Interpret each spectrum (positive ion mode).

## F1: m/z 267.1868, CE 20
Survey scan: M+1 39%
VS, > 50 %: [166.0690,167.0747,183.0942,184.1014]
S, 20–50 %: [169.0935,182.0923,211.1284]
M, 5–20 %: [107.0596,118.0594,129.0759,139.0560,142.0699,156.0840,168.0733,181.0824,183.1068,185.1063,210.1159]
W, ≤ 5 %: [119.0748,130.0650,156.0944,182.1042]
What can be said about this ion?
Ion formula C18H23N2+; adduct and structure open. A better scan would help confirm this. Some main peaks are unassigned, so the spectrum may be mixed. Elutes at 50 s.

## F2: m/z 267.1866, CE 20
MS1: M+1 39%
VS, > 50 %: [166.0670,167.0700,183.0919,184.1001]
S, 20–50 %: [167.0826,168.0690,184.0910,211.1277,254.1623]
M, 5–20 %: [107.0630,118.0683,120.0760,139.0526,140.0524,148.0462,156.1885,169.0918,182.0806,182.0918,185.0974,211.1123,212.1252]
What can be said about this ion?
Ion formula C18H23N2+; adduct and structure open. A better scan would help confirm this. Some main peaks are unassigned, so the spectrum may be mixed. Elutes at 50 s.

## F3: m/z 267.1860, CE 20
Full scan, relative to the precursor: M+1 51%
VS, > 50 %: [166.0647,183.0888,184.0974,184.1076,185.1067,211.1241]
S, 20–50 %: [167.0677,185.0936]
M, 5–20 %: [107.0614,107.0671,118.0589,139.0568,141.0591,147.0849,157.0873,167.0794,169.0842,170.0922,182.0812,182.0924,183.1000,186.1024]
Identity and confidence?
Neutral losses: C4H8 to 211.1241. No confident formula. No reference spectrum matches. Elutes at 46 s.

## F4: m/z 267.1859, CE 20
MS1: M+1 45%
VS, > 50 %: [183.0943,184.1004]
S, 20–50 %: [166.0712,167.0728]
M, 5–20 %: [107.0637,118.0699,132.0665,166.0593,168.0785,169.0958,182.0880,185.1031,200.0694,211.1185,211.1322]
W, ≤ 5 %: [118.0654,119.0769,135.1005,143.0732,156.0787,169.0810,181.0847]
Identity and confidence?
Ion formula C18H23N2+; adduct and structure open. A better scan would help confirm this. Some main peaks are unassigned, so the spectrum may be mixed. Elutes at 46 s.

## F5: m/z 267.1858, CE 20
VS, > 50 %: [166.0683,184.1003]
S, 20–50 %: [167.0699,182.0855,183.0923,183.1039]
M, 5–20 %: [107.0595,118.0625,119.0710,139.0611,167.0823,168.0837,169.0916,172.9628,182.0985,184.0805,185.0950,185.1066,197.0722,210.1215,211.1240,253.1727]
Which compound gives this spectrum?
Ion formula C18H23N2+; adduct and structure open. A better scan would help confirm this. Elutes at 47 s.

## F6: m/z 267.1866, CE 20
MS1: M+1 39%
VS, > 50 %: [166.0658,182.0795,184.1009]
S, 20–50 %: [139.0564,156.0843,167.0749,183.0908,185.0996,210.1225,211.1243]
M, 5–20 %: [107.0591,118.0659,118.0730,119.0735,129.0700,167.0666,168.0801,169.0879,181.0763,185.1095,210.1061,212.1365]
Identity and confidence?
Ion formula C18H23N2+; adduct and structure open. A better scan would help confirm this. Elutes at 50 s.

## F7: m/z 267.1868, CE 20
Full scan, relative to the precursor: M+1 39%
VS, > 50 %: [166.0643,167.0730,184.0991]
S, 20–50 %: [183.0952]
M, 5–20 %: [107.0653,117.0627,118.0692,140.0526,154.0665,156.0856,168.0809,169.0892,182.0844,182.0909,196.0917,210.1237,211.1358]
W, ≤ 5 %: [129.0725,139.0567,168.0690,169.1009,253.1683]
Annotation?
Likely formula C18H22N2 ([M+H]+, ion C18H23N2+). (p = 0.87). Elutes at 50 s.
Fragment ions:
  m/z 253.1683 C17H21N2+
  m/z 211.1358 C15H17N+•
  m/z 184.0991 C12H12N2+•
  m/z 182.0844 C12H10N2+•
  m/z 169.1009 C13H13+
  m/z 168.0809 C12H10N+
  m/z 167.0730 C12H9N+•
  m/z 166.0643 C12H8N+

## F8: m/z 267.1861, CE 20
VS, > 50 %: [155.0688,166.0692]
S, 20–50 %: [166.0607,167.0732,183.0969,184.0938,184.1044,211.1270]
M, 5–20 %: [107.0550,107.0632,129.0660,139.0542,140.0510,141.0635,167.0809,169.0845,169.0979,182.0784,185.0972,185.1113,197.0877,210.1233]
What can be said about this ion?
Best ion formula, uncertain: C18H23N2+. Some main peaks are unassigned, so the spectrum may be mixed. Elutes at 51 s.

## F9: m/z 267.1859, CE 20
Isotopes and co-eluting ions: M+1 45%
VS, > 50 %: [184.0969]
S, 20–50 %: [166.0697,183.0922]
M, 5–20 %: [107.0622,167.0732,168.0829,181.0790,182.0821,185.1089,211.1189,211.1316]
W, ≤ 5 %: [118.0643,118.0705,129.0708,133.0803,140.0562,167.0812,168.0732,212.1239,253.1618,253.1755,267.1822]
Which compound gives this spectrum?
Ion formula C18H23N2+; adduct and structure open. A better scan would help confirm this. Some main peaks are unassigned, so the spectrum may be mixed. Elutes at 47 s.

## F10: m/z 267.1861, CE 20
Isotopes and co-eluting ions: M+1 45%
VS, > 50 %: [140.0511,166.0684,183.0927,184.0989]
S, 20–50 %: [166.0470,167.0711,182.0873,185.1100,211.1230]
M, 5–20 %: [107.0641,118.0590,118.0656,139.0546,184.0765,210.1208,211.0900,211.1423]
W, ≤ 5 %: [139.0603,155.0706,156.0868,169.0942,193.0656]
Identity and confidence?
Ion formula C18H23N2+; adduct and structure open. A better scan would help confirm this. Some main peaks are unassigned, so the spectrum may be mixed. Elutes at 49 s.

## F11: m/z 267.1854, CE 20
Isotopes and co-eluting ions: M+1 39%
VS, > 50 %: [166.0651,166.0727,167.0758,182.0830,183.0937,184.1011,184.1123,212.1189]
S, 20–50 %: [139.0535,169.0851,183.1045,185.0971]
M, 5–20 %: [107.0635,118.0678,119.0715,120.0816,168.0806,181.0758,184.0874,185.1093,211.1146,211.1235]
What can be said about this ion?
Ion formula C18H23N2+; adduct and structure open. A better scan would help confirm this. Some main peaks are unassigned, so the spectrum may be mixed. Elutes at 49 s.

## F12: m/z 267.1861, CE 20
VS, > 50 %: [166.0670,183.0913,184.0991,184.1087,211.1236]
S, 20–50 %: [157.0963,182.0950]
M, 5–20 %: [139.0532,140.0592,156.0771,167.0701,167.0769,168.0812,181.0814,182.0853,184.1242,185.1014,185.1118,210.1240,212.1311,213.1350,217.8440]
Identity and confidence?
Ion formula C18H23N2+; adduct and structure open. A better scan would help confirm this. Some main peaks are unassigned, so the spectrum may be mixed. Elutes at 51 s.

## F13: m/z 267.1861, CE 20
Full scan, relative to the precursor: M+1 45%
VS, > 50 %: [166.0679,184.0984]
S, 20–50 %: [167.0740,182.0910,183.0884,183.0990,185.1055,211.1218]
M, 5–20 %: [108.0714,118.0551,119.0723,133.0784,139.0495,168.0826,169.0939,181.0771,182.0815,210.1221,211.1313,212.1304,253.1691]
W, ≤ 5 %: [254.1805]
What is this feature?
Ion formula C18H23N2+; adduct and structure open. A better scan would help confirm this. Some main peaks are unassigned, so the spectrum may be mixed. Elutes at 49 s.

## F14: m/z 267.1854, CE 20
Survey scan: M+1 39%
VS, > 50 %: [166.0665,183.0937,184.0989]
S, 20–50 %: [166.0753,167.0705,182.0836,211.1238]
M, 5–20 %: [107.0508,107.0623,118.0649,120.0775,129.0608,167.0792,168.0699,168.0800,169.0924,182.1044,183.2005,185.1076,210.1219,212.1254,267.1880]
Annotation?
Likely formula C18H22N2 ([M+H]+, ion C18H23N2+). A better scan would help confirm this. (p = 0.87). Elutes at 49 s.
Fragment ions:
  m/z 267.1880 precursor
  m/z 211.1238 C14H15N2+
  m/z 185.1076 C12H13N2+
  m/z 184.0989 C12H12N2+•
  m/z 182.0836 C12H10N2+•
  m/z 168.0800 C12H10N+
  m/z 118.0649 C8H8N+
Ranked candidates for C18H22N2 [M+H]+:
  4-N-hex-5-en-2-yl-1-N-phenylbenzene-1,4-diamine, C=CCCC(C)Nc1ccc(Nc2ccccc2)cc1 0.17
  1-N-cyclohexyl-4-N-phenylbenzene-1,4-diamine, c1ccc(Nc2ccc(NC3CCCCC3)cc2)cc1 0.06
  none of these 0.77

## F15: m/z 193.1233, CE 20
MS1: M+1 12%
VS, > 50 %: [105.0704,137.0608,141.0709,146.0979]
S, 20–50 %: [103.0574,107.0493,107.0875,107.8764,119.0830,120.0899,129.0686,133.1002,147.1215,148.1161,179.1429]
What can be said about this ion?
Best ion formula, uncertain: C12H17O2+. The call may need more than this one scan. Elutes at 31 s.

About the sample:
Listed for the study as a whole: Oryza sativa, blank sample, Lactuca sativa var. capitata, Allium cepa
Mass spectrometer: Waters Xevo G2 Q-Tof
Sample: organism: Lactuca sativa var. capitata; cultivar: Steady classic; tissue: leaf, stem
Data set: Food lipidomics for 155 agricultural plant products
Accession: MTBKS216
